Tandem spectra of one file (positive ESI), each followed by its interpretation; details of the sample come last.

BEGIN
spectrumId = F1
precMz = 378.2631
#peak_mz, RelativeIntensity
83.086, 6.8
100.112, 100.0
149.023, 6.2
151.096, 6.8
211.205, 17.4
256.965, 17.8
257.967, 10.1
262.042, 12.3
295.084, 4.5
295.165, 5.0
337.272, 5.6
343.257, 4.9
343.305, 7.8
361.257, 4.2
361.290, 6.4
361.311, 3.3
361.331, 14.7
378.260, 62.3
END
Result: Ranked ion formulas (unconfirmed): C22H36NO4+, score 0.51. Assuming C22H36NO4+: peaks explained: 211.205 C14H27O+, 151.096 C6H15O4+, 149.023 C8H5O3+, 83.086 C6H11+. RT = 188 s

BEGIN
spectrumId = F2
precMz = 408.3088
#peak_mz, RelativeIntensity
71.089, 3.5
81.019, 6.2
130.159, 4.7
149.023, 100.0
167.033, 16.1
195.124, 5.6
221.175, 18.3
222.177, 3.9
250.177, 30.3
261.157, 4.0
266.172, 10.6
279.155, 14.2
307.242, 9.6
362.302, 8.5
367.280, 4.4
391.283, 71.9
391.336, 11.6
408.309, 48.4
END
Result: C24H42NO4+; most likely C24H38O4 as [M+NH4]+. No structure assigned. Confidence 0.85. RT = 188 s.
Peak formulas, by exact mass: m/z 81.019 CH5O4+ | m/z 149.023 C8H5O3+ | m/z 167.033 C8H7O4+ | m/z 221.175 C11H25O4+ (loss of C13H17N) | m/z 307.242 C23H31+ (loss of CH11NO4) | m/z 391.283 C24H39O4+ (loss of NH3) | m/z 408.309 C24H42NO4+ precursor
Structure candidates for C24H38O4 [M+NH4]+, most likely first: Bis(2-ethylhexyl) terephthalate, CCCCC(CC)COC(=O)c1ccc(C(=O)OCC(CC)CCCC)cc1 30% | bis(2-ethylhexyl) benzene-1,3-dicarboxylate, CCCCC(CC)COC(=O)c1cccc(C(=O)OCC(CC)CCCC)c1 9% | dioctyl benzene-1,4-dicarboxylate, CCCCCCCCOC(=O)c1ccc(C(=O)OCCCCCCCC)cc1 6% | bis(6-methylheptyl) benzene-1,3-dicarboxylate, CC(C)CCCCCOC(=O)c1cccc(C(=O)OCCCCCC(C)C)c1 4% | dioctyl benzene-1,3-dicarboxylate, CCCCCCCCOC(=O)c1cccc(C(=O)OCCCCCCCC)c1 4% | something else 47%

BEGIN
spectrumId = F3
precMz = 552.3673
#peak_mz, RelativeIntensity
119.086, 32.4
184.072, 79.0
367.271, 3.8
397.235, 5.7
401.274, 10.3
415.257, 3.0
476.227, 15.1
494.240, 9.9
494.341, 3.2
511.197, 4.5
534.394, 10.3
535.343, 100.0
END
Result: Losses from the precursor: NH3 to 535.343. Ranked ion formulas (unconfirmed): C34H50NO5+, score 0.66. The first would be C34H46O5 as [M+NH4]+. Assuming C34H50NO5+: fragment formulas: 535.343 C34H47O5+, 397.235 C25H33O4+, 119.086 C9H11+. RT = 189 s

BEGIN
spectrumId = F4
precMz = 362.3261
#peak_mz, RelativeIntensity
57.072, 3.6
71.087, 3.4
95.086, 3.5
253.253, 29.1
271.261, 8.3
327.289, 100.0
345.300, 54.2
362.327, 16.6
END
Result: Probably MG 17:0, C20H40O4, as [M+NH4]+. Confidence 0.83. RT = 190 s.
Peak formulas, by exact mass: m/z 253.253 C17H33O+ (loss of C3H11NO3) | m/z 327.289 C20H39O3+ (loss of H2O + NH3) | m/z 345.300 C20H41O4+ (loss of NH3) | m/z 362.327 C20H44NO4+ precursor

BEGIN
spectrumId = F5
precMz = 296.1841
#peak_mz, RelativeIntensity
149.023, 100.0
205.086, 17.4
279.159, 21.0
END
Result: [M+NH4]+ of C16H22O4; a weak lead is Dibutyl phthalate, CCCCOC(=O)c1ccccc1C(=O)OCCCC or something close to it. Confidence 0.53. RT = 193 s.
Peak formulas, by exact mass: m/z 149.023 C8H5O3+ (loss of C8H21NO) | m/z 279.159 C16H23O4+ (loss of NH3)
Structure candidates for C16H22O4 [M+NH4]+, most likely first: Dibutyl phthalate, CCCCOC(=O)c1ccccc1C(=O)OCCCC 53% | Diisobutyl phthalate, CC(C)COC(=O)c1ccccc1C(=O)OCC(C)C 3% | something else 44%

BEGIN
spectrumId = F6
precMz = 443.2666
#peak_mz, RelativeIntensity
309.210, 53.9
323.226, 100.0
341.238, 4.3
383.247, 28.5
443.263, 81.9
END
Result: Losses from the precursor: C2H4O2 to 383.247. Ranked ion formulas (unconfirmed): C21H39N4O4S+, score 0.14. RT = 194 s

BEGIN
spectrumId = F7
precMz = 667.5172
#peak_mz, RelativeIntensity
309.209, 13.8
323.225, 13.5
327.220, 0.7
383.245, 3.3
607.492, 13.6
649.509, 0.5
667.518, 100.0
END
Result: Ranked ion formulas (unconfirmed): C38H72N2O5P+, score 0.17. RT = 194 s

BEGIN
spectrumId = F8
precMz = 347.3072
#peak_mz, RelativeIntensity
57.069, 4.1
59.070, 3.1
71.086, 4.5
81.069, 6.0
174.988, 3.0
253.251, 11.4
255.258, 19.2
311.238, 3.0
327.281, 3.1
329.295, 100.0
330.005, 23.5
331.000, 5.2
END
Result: Best ion formula, uncertain: C22H39N2O+. This scan alone may not settle the call. Confidence 0.83. RT = 195 s.
Peak formulas, by exact mass: m/z 57.069 C4H9+ | m/z 71.086 C5H11+ | m/z 253.251 C17H33O+ (loss of C5H6N2) | m/z 329.295 C22H37N2+ (loss of H2O)

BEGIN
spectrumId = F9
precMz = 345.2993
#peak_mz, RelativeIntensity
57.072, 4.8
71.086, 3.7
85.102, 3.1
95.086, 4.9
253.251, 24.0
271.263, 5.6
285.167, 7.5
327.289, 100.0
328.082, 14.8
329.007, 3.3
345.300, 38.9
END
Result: Tentatively the lipid MG 17:0 (C20H40O4, [M+H]+). Confidence 0.62. RT = 200 s.
Peak formulas, by exact mass: m/z 95.086 C7H11+ | m/z 253.251 C17H33O+ (loss of C3H8O3) | m/z 271.263 C17H35O2+ (loss of C3H6O2) | m/z 327.289 C20H39O3+ (loss of H2O) | m/z 345.300 C20H41O4+ precursor

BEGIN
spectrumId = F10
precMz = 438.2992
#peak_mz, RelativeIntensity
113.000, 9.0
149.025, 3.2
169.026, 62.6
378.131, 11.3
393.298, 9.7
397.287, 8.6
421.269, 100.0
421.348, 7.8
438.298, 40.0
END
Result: Ranked ion formulas (unconfirmed): C21H45NO6P+, score 0.21. RT = 203 s

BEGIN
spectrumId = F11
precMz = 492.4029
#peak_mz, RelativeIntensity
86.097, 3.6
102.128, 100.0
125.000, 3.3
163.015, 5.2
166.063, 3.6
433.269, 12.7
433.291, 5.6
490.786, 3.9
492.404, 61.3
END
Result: Best ion formula, uncertain: C30H54NO4+. This scan alone may not settle the call. Confidence 0.74. RT = 206 s.
Peak formulas, by exact mass: m/z 102.128 C6H16N+ | m/z 492.404 C30H54NO4+ precursor

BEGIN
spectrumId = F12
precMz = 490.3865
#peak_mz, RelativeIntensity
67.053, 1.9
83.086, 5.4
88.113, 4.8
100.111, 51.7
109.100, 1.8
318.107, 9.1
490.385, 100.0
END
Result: C30H52NO4+; most likely C30H51NO4 as [M+H]+. No structure assigned. Confidence 0.85. RT = 211 s.
Peak formulas, by exact mass: m/z 83.086 C6H11+ | m/z 100.111 C6H14N+ | m/z 490.385 C30H52NO4+ precursor

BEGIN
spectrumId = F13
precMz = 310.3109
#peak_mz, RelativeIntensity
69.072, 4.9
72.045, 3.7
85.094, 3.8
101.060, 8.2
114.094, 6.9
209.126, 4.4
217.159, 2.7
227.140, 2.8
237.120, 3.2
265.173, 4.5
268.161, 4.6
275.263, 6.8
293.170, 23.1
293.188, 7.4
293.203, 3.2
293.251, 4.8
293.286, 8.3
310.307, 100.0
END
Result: Losses from the precursor: NH3 to 293.286. Low-mass fragments fit 101.060 C5H9O2+, 72.045 C3H6NO+. RT = 220 s

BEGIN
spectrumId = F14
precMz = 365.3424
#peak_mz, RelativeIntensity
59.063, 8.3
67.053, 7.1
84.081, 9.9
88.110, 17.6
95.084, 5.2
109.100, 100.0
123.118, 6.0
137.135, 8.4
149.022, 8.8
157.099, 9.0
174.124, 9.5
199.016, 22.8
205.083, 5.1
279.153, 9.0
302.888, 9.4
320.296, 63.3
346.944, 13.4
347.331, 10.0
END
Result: Losses from the precursor: H2O to 347.331. Low-mass fragments fit 109.100 C8H13+, 95.084 C7H11+, 84.081 C5H10N+. RT = 221 s

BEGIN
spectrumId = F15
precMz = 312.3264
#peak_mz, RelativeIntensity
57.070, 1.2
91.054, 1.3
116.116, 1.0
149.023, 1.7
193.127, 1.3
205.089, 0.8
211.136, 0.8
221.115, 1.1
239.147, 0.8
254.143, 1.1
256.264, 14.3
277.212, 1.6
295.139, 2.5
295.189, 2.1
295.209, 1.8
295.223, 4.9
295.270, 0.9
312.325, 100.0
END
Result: C20H42NO+; most likely C20H41NO as [M+H]+. No structure assigned. RT = 223 s

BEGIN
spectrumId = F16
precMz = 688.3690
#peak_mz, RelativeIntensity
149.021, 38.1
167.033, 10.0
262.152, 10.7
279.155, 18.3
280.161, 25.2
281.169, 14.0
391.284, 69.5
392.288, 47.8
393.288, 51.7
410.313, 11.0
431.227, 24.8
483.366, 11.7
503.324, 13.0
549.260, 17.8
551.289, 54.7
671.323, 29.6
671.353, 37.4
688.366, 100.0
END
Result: Not annotated. RT = 224 s

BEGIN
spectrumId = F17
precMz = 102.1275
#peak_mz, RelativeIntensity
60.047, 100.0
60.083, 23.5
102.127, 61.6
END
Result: Best ion formula, uncertain: C6H16N+. RT = 225 s

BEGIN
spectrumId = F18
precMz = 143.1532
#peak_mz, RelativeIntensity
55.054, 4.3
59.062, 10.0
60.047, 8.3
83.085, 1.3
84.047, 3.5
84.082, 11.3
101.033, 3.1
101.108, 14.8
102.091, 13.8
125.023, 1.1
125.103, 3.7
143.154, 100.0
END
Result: C8H19N2+; most likely C8H18N2 as [M+H]+. No structure assigned. RT = 225 s

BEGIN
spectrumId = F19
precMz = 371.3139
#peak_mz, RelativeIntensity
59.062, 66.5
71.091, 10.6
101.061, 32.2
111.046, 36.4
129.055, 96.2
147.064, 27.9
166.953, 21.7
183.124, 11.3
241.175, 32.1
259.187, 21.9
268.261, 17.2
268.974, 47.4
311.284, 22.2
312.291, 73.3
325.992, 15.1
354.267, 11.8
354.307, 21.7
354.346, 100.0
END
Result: Low-mass fragments fit 129.055 C6H9O3+. RT = 226 s

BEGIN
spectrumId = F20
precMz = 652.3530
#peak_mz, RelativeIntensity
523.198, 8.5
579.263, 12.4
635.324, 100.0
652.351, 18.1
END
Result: Best ion formula, uncertain: C34H56NO7P2+. Confidence 0.57. RT = 227 s.
Peak formulas, by exact mass: m/z 523.198 C26H37O7P2+ (loss of C8H19N) | m/z 579.263 C30H45O7P2+ (loss of C4H11N) | m/z 635.324 C34H53O7P2+ (loss of NH3) | m/z 652.351 C34H56NO7P2+ precursor

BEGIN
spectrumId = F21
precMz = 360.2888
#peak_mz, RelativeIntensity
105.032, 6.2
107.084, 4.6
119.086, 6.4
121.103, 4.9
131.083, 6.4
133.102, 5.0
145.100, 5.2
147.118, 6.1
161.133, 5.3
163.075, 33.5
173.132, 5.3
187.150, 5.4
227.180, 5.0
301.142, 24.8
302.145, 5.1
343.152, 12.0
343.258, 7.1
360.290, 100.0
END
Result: Best ion formula, uncertain: C23H38NO2+. This scan alone may not settle the call. RT = 228 s

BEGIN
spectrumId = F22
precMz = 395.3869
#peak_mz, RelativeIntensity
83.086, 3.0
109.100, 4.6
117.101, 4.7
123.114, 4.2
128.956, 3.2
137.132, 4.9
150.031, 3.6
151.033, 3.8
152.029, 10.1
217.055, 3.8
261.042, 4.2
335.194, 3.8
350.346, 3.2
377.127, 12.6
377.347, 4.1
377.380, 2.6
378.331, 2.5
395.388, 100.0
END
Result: Best ion formula, uncertain: C26H51O2+. This scan alone may not settle the call. RT = 229 s

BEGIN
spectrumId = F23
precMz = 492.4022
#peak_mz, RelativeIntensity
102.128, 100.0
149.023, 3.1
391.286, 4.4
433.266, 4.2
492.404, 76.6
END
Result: Best ion formula, uncertain: C30H54NO4+. Confidence 0.81. RT = 230 s.
Peak formulas, by exact mass: m/z 391.286 C24H39O4+ (loss of C6H15N) | m/z 492.404 C30H54NO4+ precursor

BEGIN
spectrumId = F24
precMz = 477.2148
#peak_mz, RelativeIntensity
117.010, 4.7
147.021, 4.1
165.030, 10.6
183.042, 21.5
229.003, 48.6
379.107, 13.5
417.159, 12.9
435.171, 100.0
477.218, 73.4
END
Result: Best ion formula, uncertain: C22H39O7P2+. Confidence 0.74. RT = 240 s.
Peak formulas, by exact mass: m/z 147.021 C5H8O3P+ | m/z 165.030 C5H10O4P+ | m/z 229.003 C5H11O6P2+ | m/z 379.107 C15H25O7P2+ (loss of C7H14) | m/z 417.159 C19H31O6P2+ (loss of C3H8O) | m/z 435.171 C19H33O7P2+ (loss of C3H6) | m/z 477.218 C22H39O7P2+ precursor

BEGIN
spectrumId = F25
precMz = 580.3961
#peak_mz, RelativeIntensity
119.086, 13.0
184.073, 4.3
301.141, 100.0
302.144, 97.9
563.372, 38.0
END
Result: Losses from the precursor: NH3 to 563.372. Ranked ion formulas (unconfirmed): C29H59NO8P+, score 0.70. Assuming C29H59NO8P+: main product ions: 563.372 C29H56O8P+, 184.073 C5H15NO4P+, 119.086 C9H11+. RT = 241 s

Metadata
Organism or sample type: Mus musculus
Run details: treatment: high-fat diet, diet reversed to control; material: sciatic nerve; strain: C57BL/6; time: 24 weeks of age
Project: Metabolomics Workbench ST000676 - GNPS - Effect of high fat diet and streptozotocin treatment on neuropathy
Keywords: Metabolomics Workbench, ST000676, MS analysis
